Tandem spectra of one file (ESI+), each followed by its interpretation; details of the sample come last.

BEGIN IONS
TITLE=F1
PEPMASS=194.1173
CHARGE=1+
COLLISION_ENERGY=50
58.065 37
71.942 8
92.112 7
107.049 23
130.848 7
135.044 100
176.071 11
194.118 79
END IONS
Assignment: Losses from the precursor: C3H9N to 135.044. Retention 613 s.

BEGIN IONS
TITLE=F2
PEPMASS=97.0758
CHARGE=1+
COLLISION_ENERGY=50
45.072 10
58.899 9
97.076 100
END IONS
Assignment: Composition C5H9N2+; not identified further. This scan alone may not settle the call. Retention 614 s.

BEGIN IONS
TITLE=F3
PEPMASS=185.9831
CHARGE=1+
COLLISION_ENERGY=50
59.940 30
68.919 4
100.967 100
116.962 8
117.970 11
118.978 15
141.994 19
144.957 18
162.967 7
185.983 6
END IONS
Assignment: Likely inorganic or metal-containing ion. (p = 0.80). Retention 615 s.

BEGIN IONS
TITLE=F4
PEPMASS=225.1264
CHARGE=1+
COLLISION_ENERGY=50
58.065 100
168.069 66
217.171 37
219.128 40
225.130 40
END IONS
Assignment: Tentative composition C8H21N2O3S+. (p = 0.54). Retention 615 s.

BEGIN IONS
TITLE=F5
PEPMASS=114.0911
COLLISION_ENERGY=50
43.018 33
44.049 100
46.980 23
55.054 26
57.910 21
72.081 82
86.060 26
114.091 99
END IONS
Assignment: Tentative composition C6H12NO+. (p = 0.69). Retention 615 s.

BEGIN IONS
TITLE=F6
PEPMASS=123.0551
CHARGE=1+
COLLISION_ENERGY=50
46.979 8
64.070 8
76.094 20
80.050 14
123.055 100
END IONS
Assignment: Composition C6H7N2O+; not identified further. This scan alone may not settle the call. Retention 615 s.

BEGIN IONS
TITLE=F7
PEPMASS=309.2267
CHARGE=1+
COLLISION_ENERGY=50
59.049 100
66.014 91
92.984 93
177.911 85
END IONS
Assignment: Tentative composition C15H33O6+. This scan alone may not settle the call. Much of the strong signal is not assigned to this ion. Retention 615 s.

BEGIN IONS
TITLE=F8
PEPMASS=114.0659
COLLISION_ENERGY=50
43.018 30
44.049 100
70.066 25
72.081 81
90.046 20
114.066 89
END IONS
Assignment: Likely formula C4H7N3O ([M+H]+, ion C4H8N3O+). (p = 0.73) The spectrum may be mixed. Retention 616 s.

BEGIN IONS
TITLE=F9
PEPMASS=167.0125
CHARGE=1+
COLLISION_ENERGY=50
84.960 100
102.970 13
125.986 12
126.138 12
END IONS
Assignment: Likely inorganic or metal-containing ion. (p = 0.65). Retention 617 s.

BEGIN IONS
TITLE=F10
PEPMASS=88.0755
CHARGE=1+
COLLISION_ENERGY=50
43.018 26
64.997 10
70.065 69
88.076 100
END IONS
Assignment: Likely formula C4H9NO ([M+H]+, ion C4H10NO+). (p = 0.74). Retention 617 s.
Chance of each structure for C4H9NO [M+H]+: 2-(1-Aziridinyl)ethanol, OCCN1CC1, p=0.24 | other, p=0.76

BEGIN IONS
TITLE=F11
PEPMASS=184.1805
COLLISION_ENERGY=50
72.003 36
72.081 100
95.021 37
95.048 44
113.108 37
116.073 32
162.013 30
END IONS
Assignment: Composition C10H22N3+; not identified further. This scan alone may not settle the call. Retention 617 s.

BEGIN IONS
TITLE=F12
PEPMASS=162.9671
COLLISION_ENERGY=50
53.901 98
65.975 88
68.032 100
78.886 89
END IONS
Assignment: Likely inorganic or metal-containing ion. (p = 0.65). Retention 617 s.

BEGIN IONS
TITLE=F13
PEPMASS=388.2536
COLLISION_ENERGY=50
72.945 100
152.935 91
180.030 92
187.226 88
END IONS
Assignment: Tentative composition C16H38NO9+. This scan alone may not settle the call. Much of the strong signal is not assigned to this ion. The spectrum may be mixed. Retention 618 s.

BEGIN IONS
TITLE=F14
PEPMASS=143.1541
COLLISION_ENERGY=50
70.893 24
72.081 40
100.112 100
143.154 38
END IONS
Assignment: Likely formula C8H18N2 ([M+H]+, ion C8H19N2+). (p = 0.88). Retention 619 s.

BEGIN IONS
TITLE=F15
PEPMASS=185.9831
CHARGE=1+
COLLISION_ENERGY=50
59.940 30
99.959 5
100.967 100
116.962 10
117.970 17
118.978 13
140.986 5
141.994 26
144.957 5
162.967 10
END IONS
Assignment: Likely inorganic or metal-containing ion. (p = 0.80). Retention 619 s.

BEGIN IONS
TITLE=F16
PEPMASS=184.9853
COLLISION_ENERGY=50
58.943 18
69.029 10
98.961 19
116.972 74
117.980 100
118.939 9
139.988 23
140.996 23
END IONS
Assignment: Likely inorganic or metal-containing ion. (p = 0.80). Retention 619 s.

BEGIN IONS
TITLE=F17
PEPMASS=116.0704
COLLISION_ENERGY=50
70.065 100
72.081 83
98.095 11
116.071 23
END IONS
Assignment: Tentatively Proline, O=C(O)C1CCCN1 (C5H9NO2, [M+H]+). (p = 0.52) The spectrum may be mixed. Retention 620 s.
Chance of each structure for C5H9NO2 [M+H]+: Proline, O=C(O)C1CCCN1, p=0.52 | Allylglycine, C=CCC(N)C(=O)O, p=0.03 | other, p=0.45

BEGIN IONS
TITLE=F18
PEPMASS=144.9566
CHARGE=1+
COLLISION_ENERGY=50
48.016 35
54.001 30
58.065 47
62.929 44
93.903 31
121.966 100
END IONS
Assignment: Likely inorganic or metal-containing ion. This scan alone may not settle the call. (p = 0.78). Retention 620 s.

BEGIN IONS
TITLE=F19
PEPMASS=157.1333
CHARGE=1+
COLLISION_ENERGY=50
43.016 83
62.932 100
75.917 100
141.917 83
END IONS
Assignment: Tentative composition C8H17N2O+. This scan alone may not settle the call. Much of the strong signal is not assigned to this ion. Retention 620 s.

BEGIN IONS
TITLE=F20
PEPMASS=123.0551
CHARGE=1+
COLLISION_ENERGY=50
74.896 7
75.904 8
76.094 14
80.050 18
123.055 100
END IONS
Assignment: Likely formula C6H6N2O ([M+H]+, ion C6H7N2O+). Retention 621 s.

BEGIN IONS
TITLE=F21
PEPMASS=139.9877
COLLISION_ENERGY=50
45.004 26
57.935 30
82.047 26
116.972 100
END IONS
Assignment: Likely inorganic or metal-containing ion. (p = 0.65). Retention 621 s.

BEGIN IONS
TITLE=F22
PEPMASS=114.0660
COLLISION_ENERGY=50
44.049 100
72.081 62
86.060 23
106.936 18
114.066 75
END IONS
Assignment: Likely formula C4H7N3O ([M+H]+, ion C4H8N3O+). The spectrum may be mixed. Retention 621 s.

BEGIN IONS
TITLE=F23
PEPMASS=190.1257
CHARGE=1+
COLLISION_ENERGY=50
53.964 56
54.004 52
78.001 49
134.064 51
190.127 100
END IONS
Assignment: Tentative composition C9H20NOS+. Retention 622 s.

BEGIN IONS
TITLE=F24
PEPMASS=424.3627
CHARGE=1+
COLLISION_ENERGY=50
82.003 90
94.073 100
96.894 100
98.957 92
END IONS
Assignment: Tentative composition C22H50NO6+. This scan alone may not settle the call. Much of the strong signal is not assigned to this ion. Retention 623 s.

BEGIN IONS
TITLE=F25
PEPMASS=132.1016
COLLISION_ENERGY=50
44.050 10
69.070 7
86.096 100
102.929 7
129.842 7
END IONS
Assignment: Likely formula C6H13NO2 ([M+H]+, ion C6H14NO2+). (p = 0.74). Retention 623 s.
Chance of each structure for C6H13NO2 [M+H]+: Leucine, CC(C)CC(N)C(=O)O, p=0.26 | other, p=0.74

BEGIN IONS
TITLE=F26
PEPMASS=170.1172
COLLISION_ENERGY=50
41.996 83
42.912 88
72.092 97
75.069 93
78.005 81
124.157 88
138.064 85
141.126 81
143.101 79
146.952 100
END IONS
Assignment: Tentative composition C9H16NO2+. Much of the strong signal is not assigned to this ion. Retention 623 s.

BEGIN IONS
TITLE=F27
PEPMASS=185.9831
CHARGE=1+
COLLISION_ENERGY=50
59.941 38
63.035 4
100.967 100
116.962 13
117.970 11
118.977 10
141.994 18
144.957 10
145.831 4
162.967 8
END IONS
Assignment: Likely inorganic or metal-containing ion. (p = 0.80). Retention 624 s.

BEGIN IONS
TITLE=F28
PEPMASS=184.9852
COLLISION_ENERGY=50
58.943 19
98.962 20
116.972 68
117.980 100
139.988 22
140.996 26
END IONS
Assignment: Likely inorganic or metal-containing ion. (p = 0.80). Retention 624 s.

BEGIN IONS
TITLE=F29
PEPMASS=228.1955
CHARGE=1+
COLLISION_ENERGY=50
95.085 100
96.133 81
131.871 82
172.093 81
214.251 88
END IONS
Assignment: Composition C13H26NO2+; not identified further. Much of the strong signal is not assigned to this ion. Retention 624 s.

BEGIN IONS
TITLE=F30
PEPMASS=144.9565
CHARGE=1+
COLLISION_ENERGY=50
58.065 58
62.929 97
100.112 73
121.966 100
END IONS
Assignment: Likely inorganic or metal-containing ion. (p = 0.80). Retention 625 s.

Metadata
Mass spectrometer: Thermo Orbitrap Exploris 240
Run details: run type: blank
Data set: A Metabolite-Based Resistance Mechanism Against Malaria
